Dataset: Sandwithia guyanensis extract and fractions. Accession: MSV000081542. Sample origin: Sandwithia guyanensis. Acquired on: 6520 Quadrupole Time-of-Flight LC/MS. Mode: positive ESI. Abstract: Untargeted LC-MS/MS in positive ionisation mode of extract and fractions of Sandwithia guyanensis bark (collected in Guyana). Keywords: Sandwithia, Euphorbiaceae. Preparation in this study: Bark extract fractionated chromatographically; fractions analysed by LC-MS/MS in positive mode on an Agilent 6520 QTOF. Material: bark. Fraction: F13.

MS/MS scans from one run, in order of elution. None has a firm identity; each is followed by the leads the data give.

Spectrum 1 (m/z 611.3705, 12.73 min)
strong (>30%): 121.1008 [C9H13+] 123.1158 565.3698 [C39H49O3+ (loss of CH2O2)] 215.1790 [C16H23+]
medium (5-30%): 267.1748 [C19H23O+] 147.1159 593.3616 [C40H49O4+ (loss of H2O)] 537.3730 [C38H49O2+ (loss of C2H2O3)] 253.1595 [C18H21O+] 81.0699 [C6H9+]
Best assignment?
Best ion formula, uncertain: C40H51O5+. This ion alone may not settle the call.

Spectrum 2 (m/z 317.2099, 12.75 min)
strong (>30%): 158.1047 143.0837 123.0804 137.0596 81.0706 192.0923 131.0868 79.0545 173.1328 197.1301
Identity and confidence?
The ion is C20H29O3+.

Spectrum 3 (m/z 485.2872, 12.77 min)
strong (>30%): 133.1012 [C10H13+]
medium (5-30%): 105.0700 [C8H9+] 91.0549 [C7H7+ benzyl/tropylium] 147.0797 [C10H11O+] 193.1597 [C13H21O+] 45.0328 [C2H5O+] 104.0616
weak (<5%): 69.0325 263.7527 311.1208
What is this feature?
Likely CCCc1ccc(C2OC(C(O)CO)C3OC(c4ccc(CCC)cc4)OC(CCC)C3O2)cc1 (C29H40O6, [M+H]+). Class: Benzene and substituted derivatives.
Possible structures for C29H40O6 [M+H]+ (probability): CCCc1ccc(C2OC(C(O)CO)C3OC(c4ccc(CCC)cc4)OC(CCC)C3O2)cc1, p=0.84; none of these, p=0.16

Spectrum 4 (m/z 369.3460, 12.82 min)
strong (>30%): 198.1859 [C12H24NO+ (piece *CCNC(=O)CCCCCCCCC)]
medium (5-30%): 197.2023 [C12H25N2+] 241.0862 61.0769 [C2H9N2+] 71.0854 [C5H11+ (piece *CCCCC)] 105.0711
weak (<5%): 199.9711 199.0678
Best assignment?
Likely N-[2-(decanoylamino)ethyl]decanamide, CCCCCCCCCC(=O)NCCNC(=O)CCCCCCCCC (C22H44N2O2, [M+H]+).
Possible structures for C22H44N2O2 [M+H]+ (probability): N-[2-(decanoylamino)ethyl]decanamide, CCCCCCCCCC(=O)NCCNC(=O)CCCCCCCCC, p=0.72; none of these, p=0.28

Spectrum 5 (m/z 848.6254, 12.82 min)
strong (>30%): 89.0604 [C4H9O2+] 133.0868 [C6H13O3+] 57.0708 [C4H9+] 848.6312 [C42H90NO15+ precursor]
medium (5-30%): 285.2788 [C18H37O2+] 87.0442 [C4H7O2+] 151.0396 [C8H7O3+] 459.2850 [C23H41NO8+•] 177.1140 [C11H15NO+•] 95.0500 [C6H7O+]
What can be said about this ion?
Likely CCCCCCCCCCCCCCOCCOCCOCCOCCOCCOCCOCCOCCOCCOCCOCCOCCOCCOCCO or a close isomer (C42H86O15, [M+NH4]+).
Possible structures for C42H86O15 [M+NH4]+ (probability): CCCCCCCCCCCCCCOCCOCCOCCOCCOCCOCCOCCOCCOCCOCCOCCOCCOCCOCCO, p=0.71; none of these, p=0.29

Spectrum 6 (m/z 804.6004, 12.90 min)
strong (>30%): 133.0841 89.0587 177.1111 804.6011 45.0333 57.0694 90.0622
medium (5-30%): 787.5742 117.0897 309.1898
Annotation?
Best ion formula, uncertain: C40H86NO14+. A better scan would help confirm this.

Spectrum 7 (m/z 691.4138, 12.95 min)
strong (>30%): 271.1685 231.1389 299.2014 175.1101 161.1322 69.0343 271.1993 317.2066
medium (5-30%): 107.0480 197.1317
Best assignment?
Low-mass fragments fit 161.1322 C12H17+. No formula scored well. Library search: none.

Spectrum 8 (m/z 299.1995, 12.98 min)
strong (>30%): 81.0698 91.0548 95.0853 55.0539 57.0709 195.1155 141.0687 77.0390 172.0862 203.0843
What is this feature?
The ion is C20H27O2+.
